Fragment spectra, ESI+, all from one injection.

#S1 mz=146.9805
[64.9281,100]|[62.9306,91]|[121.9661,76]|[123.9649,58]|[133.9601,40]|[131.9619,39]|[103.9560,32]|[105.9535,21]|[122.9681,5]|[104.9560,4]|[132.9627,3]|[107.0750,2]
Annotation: Likely inorganic or metal-containing ion. Estimated probability 0.80. tR 12.1 min.

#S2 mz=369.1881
[237.1103,100] C11H18NaO4+ (C6H12O3 lost)|[123.0413,96] C5H8NaO2+|[181.0839,68] C8H14NaO3+ (C9H16O4 lost)|[367.1748,42]|[209.0843,42]|[179.1026,41]|[293.1400,41]|[179.0663,35]|[197.0768,35]|[223.0934,32] C10H16NaO4+ (C7H14O3 lost)|[253.1049,31] C11H18NaO5+ (C6H12O2 lost)|[163.0731,30] C8H12NaO2+|[239.0892,28] C10H16NaO5+ (C7H14O2 lost)|[165.0540,27] C9H9O3+|[210.0790,27]|[369.1873,26] C17H30NaO7+ (precursor)|[183.0646,23] C9H11O4+ (C8H19NaO3 lost)
Annotation: Likely formula C17H30O7 ([M+Na]+, ion C17H30NaO7+). A better scan would help confirm this. Estimated probability 0.78. tR 12.0 min.

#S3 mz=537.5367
[282.2802,100] C18H36NO+|[299.3064,22] C18H39N2O+|[283.2836,20]|[281.2957,16] C18H37N2+|[300.3088,4]|[537.5343,3] C34H69N2O2+ (precursor)
Annotation: Tentatively N-[2-(hexadecanoylamino)ethyl]hexadecanamide, CCCCCCCCCCCCCCCC(=O)NCCNC(=O)CCCCCCCCCCCCCCC or a related isomer (C34H68N2O2, [M+H]+). Class: Fatty Acyls. Estimated probability 0.68. tR 11.9 min.
Structure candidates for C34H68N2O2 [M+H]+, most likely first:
  N-[2-(hexadecanoylamino)ethyl]hexadecanamide, CCCCCCCCCCCCCCCC(=O)NCCNC(=O)CCCCCCCCCCCCCCC (68%)
  something else (32%)

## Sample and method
Species: Homo sapiens
Mass spectrometer: maXis
Preparation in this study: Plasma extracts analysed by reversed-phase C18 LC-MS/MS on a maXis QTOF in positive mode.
Material: blood plasma
Method: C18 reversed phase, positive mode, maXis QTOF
Dataset: ONR - Human-Plasma - QTOF
